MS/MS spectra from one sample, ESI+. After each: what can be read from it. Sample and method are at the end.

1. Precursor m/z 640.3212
117.073 5
131.049 5 C9H7O+
142.077 6
143.047 5
144.058 4
158.072 26 C9H8N3+
159.076 4
173.096 11 C12H13O+
174.095 4
186.067 11
195.118 4
197.130 8
201.090 100 C13H13O2+
202.095 15
302.142 5
444.201 27 C24H30NO7+
515.269 17 C32H37NO5+•
516.279 6
543.267 20 C29H39N2O8+
544.276 12 C29H40N2O8+•
572.317 4
640.320 9 C34H46N3O9+ (precursor)
-> Best ion formula, uncertain: C34H46N3O9+. tR 5.7 min.

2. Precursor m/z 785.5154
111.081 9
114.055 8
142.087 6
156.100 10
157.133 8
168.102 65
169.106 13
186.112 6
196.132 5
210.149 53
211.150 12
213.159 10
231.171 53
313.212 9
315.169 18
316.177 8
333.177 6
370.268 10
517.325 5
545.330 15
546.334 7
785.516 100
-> Fragments with one fitting formula: 142.087 C7H12NO2+, 114.055 C5H8NO2+, 111.081 C7H11O+. tR 5.4 min.

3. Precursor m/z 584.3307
122.057 2 C5H9NNaO+
135.085 2
151.037 2 C6H8NaO3+
161.060 3 C10H9O2+
164.111 2
222.123 2
223.130 3 C11H20NaO3+
262.152 2 C12H21N3NaO2+
274.144 7 C16H20NO3+
275.153 2
281.139 2 C15H21O5+
300.143 2
306.134 2 C16H20NO5+
344.193 15 C17H27N3NaO3+
345.195 4
416.227 2 C21H33N2NaO5+•
426.244 4
432.248 3
448.247 3
454.227 7
471.240 2 C27H35O7+
584.330 100 C30H47N3NaO7+ (precursor)
-> Best ion formula, uncertain: C30H47N3NaO7+. tR 4.9 min.

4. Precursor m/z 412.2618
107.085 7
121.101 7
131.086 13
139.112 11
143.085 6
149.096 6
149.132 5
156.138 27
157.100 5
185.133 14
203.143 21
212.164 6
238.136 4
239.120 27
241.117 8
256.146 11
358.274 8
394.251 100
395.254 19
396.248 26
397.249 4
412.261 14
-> Neutral losses: H2O to 394.251. Fragments with one fitting formula: 149.132 C11H17+, 143.085 C11H11+, 131.086 C10H11+, 121.101 C9H13+, 107.085 C8H11+. Formula candidates: C23H39ClNO3+, score 0.10. tR 5.9 min.

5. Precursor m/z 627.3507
100.113 10
181.132 6
213.100 4
226.082 4 C9H12N3O4+
244.138 5
252.059 6 C8H11N3NaO5+
263.181 7
266.112 9
267.122 5
325.151 3
379.164 5
385.151 5
396.256 3 C28H32N2+•
424.254 14 C23H35N3NaO3+
469.204 5
498.242 3
527.240 3 C29H34N3NaO5+•
528.247 6 C29H35N3NaO5+
528.308 4
529.256 3
569.270 5 C31H38N4NaO5+
627.351 100 C35H48N4NaO5+ (precursor)
-> Tentatively Belamide A, COC1=CC(=O)N(C(=O)C(Cc2ccccc2)N(C)C(=O)C(C(C)C)N(C)C(=O)C(C(C)C)N(C)C)C1Cc1ccccc1 or a related isomer (C35H48N4O5, [M+Na]+). This ion alone may not settle the call. tR 3.3 min.

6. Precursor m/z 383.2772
121.065 18 C8H9O+
122.069 3
133.087 5
135.078 4
147.082 4
165.092 13 C10H13O2+
177.111 10
183.102 4
209.118 7 C12H17O3+
271.155 100 C14H23O5+
272.159 11
277.211 7
381.300 6
383.275 7 C22H39O5+ (precursor)
-> Tentatively Triton X-45(n=4), CC(C)(C)CC(C)(C)c1ccc(OCCOCCOCCOCCO)cc1 (C22H38O5, [M+H]+). Likely class: Benzene and substituted derivatives. tR 5.5 min.
Candidates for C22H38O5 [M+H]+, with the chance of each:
- Triton X-45(n=4), CC(C)(C)CC(C)(C)c1ccc(OCCOCCOCCOCCO)cc1: 0.70
- CCCCCC(C)(C)c1ccc(OCCOCCOCCOCCO)cc1: 0.04
- other: 0.26

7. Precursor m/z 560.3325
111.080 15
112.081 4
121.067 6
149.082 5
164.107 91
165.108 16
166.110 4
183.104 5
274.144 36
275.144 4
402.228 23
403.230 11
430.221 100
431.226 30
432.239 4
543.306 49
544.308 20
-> Neutral losses: NH3 to 543.306. Fragments with one fitting formula: 164.107 C10H14NO+. Formula candidates: C28H47N3NaO7+, score 0.20. tR 4.8 min.

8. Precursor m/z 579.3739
121.066 4
129.058 4
133.090 4
161.059 4
161.093 7 C6H13N2O3+
162.067 4
164.108 87 C10H14NO+
165.109 7
233.116 5 C14H17O3+
274.144 26 C16H20NO3+
275.144 10 C20H19O+
292.153 5 C16H22NO4+
344.197 4
404.241 17
405.246 4
426.235 4
432.238 100 C24H34NO6+
433.242 22
434.199 5
434.246 11
545.324 21
546.319 5
-> Best ion formula, uncertain: C30H51N4O7+. tR 5.0 min.

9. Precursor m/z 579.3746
149.084 6
164.107 96 C10H14NO+
165.110 19
237.143 5
256.126 5
274.142 45
275.145 11
292.150 5 C11H22N3O6+
293.157 6
344.193 6
404.246 19 C23H34NO5+
405.247 8
432.238 100 C24H34NO6+
433.243 32
434.238 9
448.254 6
454.229 9
545.322 25
546.316 11
-> Best ion formula, uncertain: C30H51N4O7+. tR 5.0 min.

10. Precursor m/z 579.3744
164.107 100 C10H14NO+
165.110 13
274.145 36 C16H20NO3+
275.148 10
404.249 12
432.239 67 C24H34NO6+
433.241 31
545.320 54
546.323 12
547.322 5
-> Best ion formula, uncertain: C30H51N4O7+. tR 5.2 min.

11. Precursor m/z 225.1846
91.055 6 C7H7+
95.087 16 C7H11+
105.069 18 C8H9+
107.084 15
109.102 14
119.086 15 C9H11+
121.101 9 C9H13+
123.116 19 C9H15+
133.101 32
137.097 19
147.117 26 C11H15+
149.131 19 C11H17+
151.111 16 C10H15O+
161.131 10
163.148 19 C12H19+
165.128 9 C11H17O+
165.163 25 C12H21+
189.164 100 C14H21+
190.167 23
207.174 46 C14H23O+
208.177 8
225.183 7 C14H25O2+ (precursor)
-> C14H25O2+; most likely C14H24O2 as [M+H]+. No structure assigned. tR 5.4 min.

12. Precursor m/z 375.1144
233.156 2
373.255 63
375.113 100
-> Best ion formula, uncertain: C20H20N2NaO2S+. This ion alone may not settle the call. tR 3.3 min.

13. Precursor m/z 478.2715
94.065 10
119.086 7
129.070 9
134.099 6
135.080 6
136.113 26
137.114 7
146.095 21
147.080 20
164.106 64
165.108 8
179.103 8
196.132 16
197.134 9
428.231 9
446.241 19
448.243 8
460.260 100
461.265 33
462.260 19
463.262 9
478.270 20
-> Neutral losses: H2O to 460.260. Fragments with one fitting formula: 136.113 C9H14N+, 129.070 C10H9+, 119.086 C9H11+, 94.065 C6H8N+. tR 5.8 min.

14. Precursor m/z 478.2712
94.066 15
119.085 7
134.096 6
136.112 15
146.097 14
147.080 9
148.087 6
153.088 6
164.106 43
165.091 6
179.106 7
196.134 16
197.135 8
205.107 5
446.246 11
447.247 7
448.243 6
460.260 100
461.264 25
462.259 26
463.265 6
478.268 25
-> Neutral losses: H2O to 460.260, CH4O to 446.246. Fragments with one fitting formula: 146.097 C10H12N+, 136.112 C9H14N+, 134.096 C9H12N+, 119.085 C9H11+. tR 5.8 min.

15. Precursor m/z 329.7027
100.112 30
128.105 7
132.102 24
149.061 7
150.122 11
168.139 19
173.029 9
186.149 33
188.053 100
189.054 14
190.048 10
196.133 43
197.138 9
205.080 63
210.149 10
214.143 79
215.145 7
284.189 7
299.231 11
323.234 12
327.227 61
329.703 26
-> Fragments with one fitting formula: 100.112 C6H14N+. tR 3.4 min.

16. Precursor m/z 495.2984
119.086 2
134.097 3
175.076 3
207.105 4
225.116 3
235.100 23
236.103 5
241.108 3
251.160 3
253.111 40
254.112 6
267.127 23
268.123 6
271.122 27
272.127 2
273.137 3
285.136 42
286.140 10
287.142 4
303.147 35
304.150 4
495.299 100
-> Fragments with one fitting formula: 134.097 C9H12N+, 119.086 C9H11+. tR 3.8 min.

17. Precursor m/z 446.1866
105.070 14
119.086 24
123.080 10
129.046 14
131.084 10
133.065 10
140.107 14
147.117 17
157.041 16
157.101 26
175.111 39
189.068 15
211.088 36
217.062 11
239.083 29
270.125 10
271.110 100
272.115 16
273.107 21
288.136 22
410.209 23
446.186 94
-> Neutral losses: HCl to 410.209. Fragments with one fitting formula: 157.101 C12H13+, 147.117 C11H15+, 119.086 C9H11+, 105.070 C8H9+. tR 5.5 min.

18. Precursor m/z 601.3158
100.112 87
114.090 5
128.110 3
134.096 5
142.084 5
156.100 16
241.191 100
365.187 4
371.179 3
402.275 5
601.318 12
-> Fragments with one fitting formula: 134.096 C9H12N+, 100.112 C6H14N+. tR 3.5 min.

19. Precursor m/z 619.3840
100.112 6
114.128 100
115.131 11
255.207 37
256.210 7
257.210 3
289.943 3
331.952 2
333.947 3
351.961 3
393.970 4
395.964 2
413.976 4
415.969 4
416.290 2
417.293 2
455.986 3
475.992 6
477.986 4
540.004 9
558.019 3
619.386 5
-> Fragments with one fitting formula: 114.128 C7H16N+, 100.112 C6H14N+. tR 3.4 min.

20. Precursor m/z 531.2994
100.113 12 C6H14N+
172.133 22 C9H18NO2+
173.134 5
188.054 3
200.127 3
327.228 100 C17H31N2O4+
328.230 18
329.234 4
332.178 5 C18H26N3OS+
404.204 7 C26H30NOS+
-> Best ion formula, uncertain: C28H43N4O4S+. tR 3.7 min.

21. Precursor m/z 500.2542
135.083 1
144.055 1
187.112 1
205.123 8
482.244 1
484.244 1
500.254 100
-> Neutral losses: H2O to 482.244. Formula candidates: C30H34N3O4+, score 0.52. Top candidate: [M+H]+ of C30H33N3O4. If C30H34N3O4+: fragment formulas: 482.244 C30H32N3O3+, 205.123 C13H17O2+, 187.112 C13H15O+, 144.055 C8H6N3+. tR 5.8 min.

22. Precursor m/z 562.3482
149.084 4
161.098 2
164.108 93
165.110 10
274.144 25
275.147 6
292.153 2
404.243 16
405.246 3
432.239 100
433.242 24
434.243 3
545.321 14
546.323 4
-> Neutral losses: NH3 to 545.321. Fragments with one fitting formula: 164.108 C10H14NO+. Formula candidates: C28H49N3NaO7+, score 0.15. tR 5.0 min.

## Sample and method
Organism or sample type: Cyanobacteria
Instrument: maXis
Study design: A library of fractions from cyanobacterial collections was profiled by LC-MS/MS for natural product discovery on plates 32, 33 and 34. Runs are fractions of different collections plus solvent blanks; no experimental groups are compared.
Title: Cyanobacteria Plate 32 33 34
